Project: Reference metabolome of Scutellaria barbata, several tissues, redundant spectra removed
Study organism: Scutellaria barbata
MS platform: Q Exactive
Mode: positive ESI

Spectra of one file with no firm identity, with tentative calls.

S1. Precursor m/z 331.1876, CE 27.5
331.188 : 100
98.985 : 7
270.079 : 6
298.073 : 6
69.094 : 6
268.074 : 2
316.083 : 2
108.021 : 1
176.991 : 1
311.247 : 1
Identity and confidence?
Best ion formula, uncertain: C18H28NaO4+.

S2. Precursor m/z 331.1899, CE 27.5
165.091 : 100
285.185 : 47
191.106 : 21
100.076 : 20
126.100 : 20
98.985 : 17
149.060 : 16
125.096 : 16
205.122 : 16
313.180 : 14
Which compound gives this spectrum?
Likely formula C20H26O4 ([M+H]+, ion C20H27O4+). Confidence 0.74.
Fragment ions: m/z 125.096 C8H13O+; m/z 149.060 C9H9O2+; m/z 165.091 C10H13O2+; m/z 191.106 C12H15O2+; m/z 205.122 C13H17O2+; m/z 285.185 C19H25O2+ loss of CH2O2; m/z 313.180 C20H25O3+ loss of H2O

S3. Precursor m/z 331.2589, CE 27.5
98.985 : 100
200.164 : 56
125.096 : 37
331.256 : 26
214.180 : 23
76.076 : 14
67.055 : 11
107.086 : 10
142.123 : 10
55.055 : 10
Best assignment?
Low-mass fragments fit 142.123 C8H16NO+, 125.096 C8H13O+, 107.086 C8H11+. No formula scored well. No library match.

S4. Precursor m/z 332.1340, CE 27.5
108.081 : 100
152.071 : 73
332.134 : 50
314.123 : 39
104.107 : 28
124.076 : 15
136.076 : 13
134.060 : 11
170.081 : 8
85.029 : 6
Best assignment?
Tentatively Pyridoxine + O-Hex, Cc1ncc(COC2OC(CO)C(O)C(O)C2O)c(CO)c1O or a related isomer (C14H21NO8, [M+H]+). Confidence 0.67.
Possible structures for C14H21NO8 [M+H]+ (probability): 24% Pyridoxine + O-Hex, Cc1ncc(COC2OC(CO)C(O)C(O)C2O)c(CO)c1O; 6% Cc1ncc(COCC2OC(O)C(O)C(O)C2O)c(CO)c1O; 4% Cc1ncc(COC2(CO)OC(CO)C(O)C2O)c(CO)c1O; 66% none of these
Fragment ions: m/z 85.029 C4H5O2+; m/z 104.107 C5H14NO+; m/z 108.081 C7H10N+; m/z 124.076 C7H10NO+; m/z 134.060 C8H8NO+; m/z 136.076 C8H10NO+; m/z 152.071 C8H10NO2+; m/z 170.081 C8H12NO3+; m/z 314.123 C14H20NO7+ loss of H2O; m/z 332.134 precursor

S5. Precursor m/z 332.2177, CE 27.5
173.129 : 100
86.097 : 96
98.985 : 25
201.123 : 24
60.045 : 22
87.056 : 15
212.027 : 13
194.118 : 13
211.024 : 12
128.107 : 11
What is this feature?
Tentatively Ser-Ile-Leu, CCC(C)C(NC(=O)C(N)CO)C(=O)NC(CC(C)C)C(=O)O or a related isomer (C15H29N3O5, [M+H]+). Class: Carboxylic acids and derivatives. Confidence 0.51.
Possible structures for C15H29N3O5 [M+H]+ (probability): 16% Ser-Ile-Ile, CCC(C)C(NC(=O)C(NC(=O)C(N)CO)C(C)CC)C(=O)O; 10% Ser-Ile-Leu, CCC(C)C(NC(=O)C(N)CO)C(=O)NC(CC(C)C)C(=O)O; 4% Ser-Leu-Leu, CC(C)CC(NC(=O)C(CC(C)C)NC(=O)C(N)CO)C(=O)O; 4% Ser-Leu-Ile, CCC(C)C(NC(=O)C(CC(C)C)NC(=O)C(N)CO)C(=O)O; 66% none of these
Fragment ions: m/z 60.045 C2H6NO+; m/z 86.097 C5H12N+; m/z 87.056 C3H7N2O+; m/z 128.107 C7H14NO+; m/z 173.129 C8H17N2O2+; m/z 201.123 C9H17N2O3+

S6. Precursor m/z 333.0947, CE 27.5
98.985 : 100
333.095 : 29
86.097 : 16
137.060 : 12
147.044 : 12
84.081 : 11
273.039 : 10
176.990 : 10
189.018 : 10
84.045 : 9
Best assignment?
Low-mass fragments fit 86.097 C5H12N+, 84.081 C5H10N+, 84.045 C4H6NO+. Possible markers: 86.097 (leucine or isoleucine immonium). No formula scored well. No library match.

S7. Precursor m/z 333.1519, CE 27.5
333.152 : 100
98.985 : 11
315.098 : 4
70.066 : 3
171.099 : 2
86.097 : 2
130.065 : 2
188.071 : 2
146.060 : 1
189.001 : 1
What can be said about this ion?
Precursor loses C6H10O5 to 171.099. Low-mass fragments fit 130.065 C9H8N+, 86.097 C5H12N+. Possible markers: 130.065 (indole methylene), 86.097 (leucine or isoleucine immonium). No formula scored well. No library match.

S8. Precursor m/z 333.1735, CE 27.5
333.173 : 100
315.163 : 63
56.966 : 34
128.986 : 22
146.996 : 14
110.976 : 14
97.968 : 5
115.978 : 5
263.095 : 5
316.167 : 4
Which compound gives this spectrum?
Probably not a sample metabolite as such: calcium adduct ion, CaC18H29O3+. Confidence 0.52.

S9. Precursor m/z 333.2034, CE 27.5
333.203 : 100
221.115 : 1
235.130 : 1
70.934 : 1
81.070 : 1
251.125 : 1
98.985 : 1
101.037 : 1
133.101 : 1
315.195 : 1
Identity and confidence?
Best ion formula, uncertain: C18H30NaO4+. Confidence 0.73.
Fragment ions: m/z 81.070 C6H9+; m/z 133.101 C10H13+; m/z 221.115 C11H18NaO3+; m/z 251.125 C12H20NaO4+ loss of C6H10; m/z 333.203 precursor

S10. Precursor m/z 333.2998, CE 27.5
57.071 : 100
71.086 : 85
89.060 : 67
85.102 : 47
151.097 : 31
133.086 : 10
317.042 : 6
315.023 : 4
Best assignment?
Tentatively 2-[2-(2-tridecoxyethoxy)ethoxy]ethanol, CCCCCCCCCCCCCOCCOCCOCCO or a related isomer (C19H40O4, [M+H]+). Class: Organooxygen compounds. Confidence 0.64.
Possible structures for C19H40O4 [M+H]+ (probability): 64% 2-[2-(2-tridecoxyethoxy)ethoxy]ethanol, CCCCCCCCCCCCCOCCOCCOCCO; 4% 2-[2-[2-(11-methyldodecoxy)ethoxy]ethoxy]ethanol, CC(C)CCCCCCCCCCOCCOCCOCCO; 32% none of these
Fragment ions: m/z 57.071 C4H9+; m/z 71.086 C5H11+; m/z 85.102 C6H13+; m/z 151.097 C6H15O4+

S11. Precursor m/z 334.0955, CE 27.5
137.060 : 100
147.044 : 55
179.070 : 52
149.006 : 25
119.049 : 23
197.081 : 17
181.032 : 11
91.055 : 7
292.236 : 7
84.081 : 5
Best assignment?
Tentative formulas, best first: C13H20NO7S+ (77% of fragment height). If C13H20NO7S+: fragments: 197.081 C10H13O4+, 181.032 C9H9O2S+, 179.070 C10H11O3+, 149.006 C8H5OS+, 147.044 C9H7O2+, 137.060 C8H9O2+, 119.049 C8H7O+, 91.055 C7H7+, 84.081 C5H10N+. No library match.

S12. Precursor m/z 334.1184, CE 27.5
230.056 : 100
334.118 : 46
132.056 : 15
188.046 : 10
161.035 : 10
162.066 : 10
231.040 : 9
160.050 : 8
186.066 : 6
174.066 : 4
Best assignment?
Likely formula C19H15N3O3 ([M+H]+, ion C19H16N3O3+). Confidence 0.86.
Fragment ions: m/z 132.056 C7H6N3+; m/z 160.050 C8H6N3O+; m/z 161.035 C8H5N2O2+; m/z 162.066 C8H8N3O+; m/z 174.066 C9H8N3O+; m/z 186.066 C10H8N3O+; m/z 188.046 C9H6N3O2+; m/z 230.056 C11H8N3O3+; m/z 334.118 precursor

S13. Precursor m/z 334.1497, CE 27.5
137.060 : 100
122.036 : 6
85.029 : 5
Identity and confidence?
[M+NH4]+ of C14H20O8; probably 2-Hydroxy-4-(2-hydroxyethyl)phenyl-beta-D-glucopyranoside, OCCc1ccc(OC2OC(CO)C(O)C(O)C2O)c(O)c1 or a near isomer. Confidence 0.73.
Possible structures for C14H20O8 [M+NH4]+ (probability): 11% 2-Hydroxy-4-(2-hydroxyethyl)phenyl-beta-D-glucopyranoside, OCCc1ccc(OC2OC(CO)C(O)C(O)C2O)c(O)c1; 8% Hydroxytyrosol 1-O-glucoside, OCC1OC(OCCc2ccc(O)c(O)c2)C(O)C(O)C1O; 5% Cimidahurinine, OCCc1ccc(O)c(OC2OC(CO)C(O)C(O)C2O)c1; 76% none of these
Fragment ions: m/z 85.029 C4H5O2+; m/z 137.060 C8H9O2+

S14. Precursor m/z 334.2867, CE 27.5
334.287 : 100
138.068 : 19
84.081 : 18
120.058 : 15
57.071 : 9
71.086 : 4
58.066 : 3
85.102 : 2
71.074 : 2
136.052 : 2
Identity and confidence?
Tentatively (3-chloro-2-hydroxypropyl)-dimethyl-tetradecylazanium, CCCCCCCCCCCCCC[N+](C)(C)CC(O)CCl or a related isomer (C19H41ClNO, [M]+). Class: Organonitrogen compounds. Confidence 0.60.
Possible structures for C19H41ClNO [M]+ (probability): 60% (3-chloro-2-hydroxypropyl)-dimethyl-tetradecylazanium, CCCCCCCCCCCCCC[N+](C)(C)CC(O)CCl; 40% none of these
Fragment ions: m/z 57.071 C4H9+; m/z 58.066 C3H8N+; m/z 71.086 C5H11+; m/z 84.081 C5H10N+; m/z 85.102 C6H13+; m/z 120.058 C5H11ClN+; m/z 136.052 C5H11ClNO+; m/z 138.068 C5H13ClNO+; m/z 334.287 precursor

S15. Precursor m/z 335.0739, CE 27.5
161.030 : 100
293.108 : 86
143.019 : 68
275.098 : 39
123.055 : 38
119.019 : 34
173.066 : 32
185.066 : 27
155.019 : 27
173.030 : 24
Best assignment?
Low-mass fragments fit 123.055 C6H7N2O+. No formula scored well. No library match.

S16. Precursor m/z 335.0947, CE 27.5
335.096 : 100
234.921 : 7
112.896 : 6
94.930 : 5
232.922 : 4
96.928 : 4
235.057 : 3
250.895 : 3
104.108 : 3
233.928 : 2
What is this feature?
Low-mass fragments fit 104.108 C5H14NO+. Possible markers: 104.108 (choline). No formula scored well. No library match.

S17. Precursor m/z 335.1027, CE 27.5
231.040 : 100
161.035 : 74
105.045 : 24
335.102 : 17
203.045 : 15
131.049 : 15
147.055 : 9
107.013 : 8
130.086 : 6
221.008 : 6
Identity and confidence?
Likely formula C19H14N2O4 ([M+H]+, ion C19H15N2O4+). Confidence 0.86.
Fragment ions: m/z 105.045 C6H5N2+; m/z 131.049 C9H7O+; m/z 147.055 C8H7N2O+; m/z 161.035 C8H5N2O2+; m/z 203.045 C10H7N2O3+; m/z 231.040 C11H7N2O4+; m/z 335.102 precursor

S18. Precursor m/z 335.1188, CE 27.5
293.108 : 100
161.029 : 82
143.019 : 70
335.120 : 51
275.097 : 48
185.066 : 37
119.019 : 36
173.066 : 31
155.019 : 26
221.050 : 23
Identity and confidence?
Precursor loses C2H2O to 293.108, C2H4O2 to 275.097, C6H10O5 to 173.066. No formula scored well. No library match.

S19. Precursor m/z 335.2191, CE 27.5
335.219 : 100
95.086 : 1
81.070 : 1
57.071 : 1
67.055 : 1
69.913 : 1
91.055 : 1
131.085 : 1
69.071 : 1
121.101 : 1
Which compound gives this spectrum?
Best ion formula, uncertain: C18H32NaO4+. Confidence 0.64.
Fragment ions: m/z 57.071 C4H9+; m/z 67.055 C5H7+; m/z 69.071 C5H9+; m/z 81.070 C6H9+; m/z 91.055 C7H7+; m/z 95.086 C7H11+; m/z 121.101 C9H13+; m/z 131.085 C10H11+; m/z 335.219 precursor

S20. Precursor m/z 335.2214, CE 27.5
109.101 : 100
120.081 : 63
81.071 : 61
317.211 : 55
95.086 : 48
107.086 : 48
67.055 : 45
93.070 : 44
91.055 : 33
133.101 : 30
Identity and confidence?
Precursor loses H2O to 317.211. Low-mass fragments fit 133.101 C10H13+, 120.081 C8H10N+, 109.101 C8H13+, 107.086 C8H11+, 95.086 C7H11+, 93.070 C7H9+, 91.055 C7H7+, 81.071 C6H9+. Possible markers: 120.081 (phenylalanine immonium), 91.055 (benzyl or tropylium). No formula scored well. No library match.

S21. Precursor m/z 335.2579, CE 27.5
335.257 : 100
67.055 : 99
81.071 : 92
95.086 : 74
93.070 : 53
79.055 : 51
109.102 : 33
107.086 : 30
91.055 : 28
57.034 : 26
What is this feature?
Tentatively the lipid MG 18:3 (C21H36O4, [M+H-H2O]+). Confidence 0.60.
Fragment ions: m/z 57.034 C3H5O+; m/z 67.055 C5H7+; m/z 79.055 C6H7+; m/z 81.071 C6H9+; m/z 91.055 C7H7+; m/z 93.070 C7H9+; m/z 95.086 C7H11+; m/z 107.086 C8H11+; m/z 109.102 C8H13+; m/z 335.257 precursor

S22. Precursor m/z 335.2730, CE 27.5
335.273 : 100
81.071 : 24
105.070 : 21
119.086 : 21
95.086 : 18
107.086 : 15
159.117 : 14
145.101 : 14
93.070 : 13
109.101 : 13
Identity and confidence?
Best ion formula, uncertain: C25H35+. Confidence 0.77.
Fragment ions: m/z 81.071 C6H9+; m/z 93.070 C7H9+; m/z 95.086 C7H11+; m/z 105.070 C8H9+; m/z 107.086 C8H11+; m/z 109.101 C8H13+; m/z 119.086 C9H11+; m/z 145.101 C11H13+; m/z 159.117 C12H15+; m/z 335.273 precursor

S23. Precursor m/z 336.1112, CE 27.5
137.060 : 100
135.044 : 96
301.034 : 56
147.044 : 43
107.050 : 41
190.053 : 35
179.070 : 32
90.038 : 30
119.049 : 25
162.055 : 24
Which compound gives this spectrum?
Precursor loses C6H10O4 to 190.053. Low-mass fragments fit 107.050 C7H7O+. No formula scored well. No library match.

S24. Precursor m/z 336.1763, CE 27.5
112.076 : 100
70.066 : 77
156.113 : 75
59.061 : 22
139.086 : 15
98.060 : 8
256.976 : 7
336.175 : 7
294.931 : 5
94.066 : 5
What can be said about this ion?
Best ion formula, uncertain: C13H26N3O7+. Confidence 0.83.
Possible structures for C13H25N3O7 [M+H]+ (probability): 10% CC1OC(OC2C(O)C(O)C(O)C(O)C2O)C(N)CC1N=CN; 90% none of these
Fragment ions: m/z 59.061 C2H7N2+; m/z 70.066 C4H8N+; m/z 94.066 C6H8N+; m/z 98.060 C5H8NO+; m/z 112.076 C6H10NO+; m/z 139.086 C7H11N2O+; m/z 156.113 C7H14N3O+; m/z 336.175 precursor

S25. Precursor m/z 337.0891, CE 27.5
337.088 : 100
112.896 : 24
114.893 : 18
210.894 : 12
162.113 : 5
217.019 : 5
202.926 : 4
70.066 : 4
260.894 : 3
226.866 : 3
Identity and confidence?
Low-mass fragments fit 162.113 C7H16NO3+, 70.066 C4H8N+. Possible markers: 70.066 (proline immonium). No formula scored well. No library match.

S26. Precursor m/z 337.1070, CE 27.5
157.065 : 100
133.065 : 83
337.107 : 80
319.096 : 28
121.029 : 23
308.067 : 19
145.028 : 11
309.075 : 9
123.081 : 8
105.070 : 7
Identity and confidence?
Likely formula C20H16O5 ([M+H]+, ion C20H17O5+). Confidence 0.78.
Fragment ions: m/z 105.070 C8H9+; m/z 121.029 C7H5O2+; m/z 123.081 C8H11O+; m/z 133.065 C9H9O+; m/z 145.028 C9H5O2+; m/z 157.065 C11H9O+; m/z 308.067 C18H12O5+•; m/z 319.096 C20H15O4+ loss of H2O; m/z 337.107 precursor

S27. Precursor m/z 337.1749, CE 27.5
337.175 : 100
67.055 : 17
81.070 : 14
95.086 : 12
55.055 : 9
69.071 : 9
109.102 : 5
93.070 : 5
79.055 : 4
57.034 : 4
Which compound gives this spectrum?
Low-mass fragments fit 109.102 C8H13+, 95.086 C7H11+, 93.070 C7H9+, 81.070 C6H9+, 79.055 C6H7+. No formula scored well. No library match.

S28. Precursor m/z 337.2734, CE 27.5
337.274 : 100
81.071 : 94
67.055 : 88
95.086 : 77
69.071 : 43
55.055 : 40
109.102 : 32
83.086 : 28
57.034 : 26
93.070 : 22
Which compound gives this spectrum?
Likely the lipid MG 18:2 (C21H38O4, [M+H-H2O]+). Confidence 0.70.
Fragment ions: m/z 55.055 C4H7+; m/z 57.034 C3H5O+; m/z 67.055 C5H7+; m/z 69.071 C5H9+; m/z 81.071 C6H9+; m/z 83.086 C6H11+; m/z 93.070 C7H9+; m/z 95.086 C7H11+; m/z 109.102 C8H13+; m/z 337.274 precursor

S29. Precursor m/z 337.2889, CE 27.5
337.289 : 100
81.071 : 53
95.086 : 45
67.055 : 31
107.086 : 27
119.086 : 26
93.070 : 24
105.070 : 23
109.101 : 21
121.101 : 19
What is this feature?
Best ion formula, uncertain: C25H37+. Confidence 0.77.
Fragment ions: m/z 67.055 C5H7+; m/z 81.071 C6H9+; m/z 93.070 C7H9+; m/z 95.086 C7H11+; m/z 105.070 C8H9+; m/z 107.086 C8H11+; m/z 109.101 C8H13+; m/z 119.086 C9H11+; m/z 121.101 C9H13+; m/z 337.289 precursor

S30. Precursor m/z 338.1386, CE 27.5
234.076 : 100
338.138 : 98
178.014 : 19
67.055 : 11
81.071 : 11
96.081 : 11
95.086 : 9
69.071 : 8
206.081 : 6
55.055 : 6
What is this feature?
Best ion formula, uncertain: C20H20NO4+. Confidence 0.84.
Fragment ions: m/z 55.055 C4H7+; m/z 67.055 C5H7+; m/z 69.071 C5H9+; m/z 81.071 C6H9+; m/z 95.086 C7H11+; m/z 96.081 C6H10N+; m/z 206.081 C11H12NO3+; m/z 234.076 C12H12NO4+; m/z 338.138 precursor

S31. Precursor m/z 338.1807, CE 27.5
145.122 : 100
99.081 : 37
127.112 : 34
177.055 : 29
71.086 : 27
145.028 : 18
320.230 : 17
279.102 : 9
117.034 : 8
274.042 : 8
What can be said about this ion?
Best ion formula, uncertain: C14H28NO8+. Confidence 0.83.
Fragment ions: m/z 71.086 C5H11+; m/z 99.081 C6H11O+; m/z 117.034 C8H5O+; m/z 127.112 C8H15O+; m/z 145.028 C9H5O2+; m/z 145.122 C8H17O2+; m/z 177.055 C10H9O3+

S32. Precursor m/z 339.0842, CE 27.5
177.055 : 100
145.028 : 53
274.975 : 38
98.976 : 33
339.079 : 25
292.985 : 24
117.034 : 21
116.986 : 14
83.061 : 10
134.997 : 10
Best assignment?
Low-mass fragments fit 83.061 C4H7N2+. No formula scored well. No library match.

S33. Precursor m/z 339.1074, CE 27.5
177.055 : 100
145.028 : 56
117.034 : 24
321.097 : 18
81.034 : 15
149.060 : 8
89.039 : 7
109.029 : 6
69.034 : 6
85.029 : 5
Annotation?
Tentatively HY-N2723, COc1cc(C=CC(=O)OCC2OC(O)C(O)C(O)C2O)ccc1O or a related isomer (C16H20O9, [M+H-H2O]+). Class: Cinnamic acids and derivatives. Confidence 0.51.
Possible structures for C16H20O9 [M+H-H2O]+ (probability): 19% HY-N2723, COc1cc(C=CC(=O)OCC2OC(O)C(O)C(O)C2O)ccc1O; 14% Feruloyl Hexoside, COc1cc(C=CC(=O)OC2OC(CO)C(O)C(O)C2O)ccc1O; 67% none of these
Fragment ions: m/z 69.034 C4H5O+; m/z 81.034 C5H5O+; m/z 85.029 C4H5O2+; m/z 89.039 C7H5+; m/z 109.029 C6H5O2+; m/z 117.034 C8H5O+; m/z 145.028 C9H5O2+; m/z 149.060 C9H9O2+; m/z 177.055 C10H9O3+; m/z 321.097 C16H17O7+ loss of H2O

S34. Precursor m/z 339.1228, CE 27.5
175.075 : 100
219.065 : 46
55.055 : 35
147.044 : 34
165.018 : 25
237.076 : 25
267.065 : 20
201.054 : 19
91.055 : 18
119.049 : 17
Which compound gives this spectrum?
Likely formula C20H18O5 ([M+H]+, ion C20H19O5+). Confidence 0.84.
Fragment ions: m/z 55.055 C4H7+; m/z 91.055 C7H7+; m/z 119.049 C8H7O+; m/z 147.044 C9H7O2+; m/z 165.018 C8H5O4+; m/z 175.075 C11H11O2+; m/z 201.054 C12H9O3+; m/z 219.065 C12H11O4+; m/z 237.076 C12H13O5+; m/z 267.065 C16H11O4+ loss of C4H8O
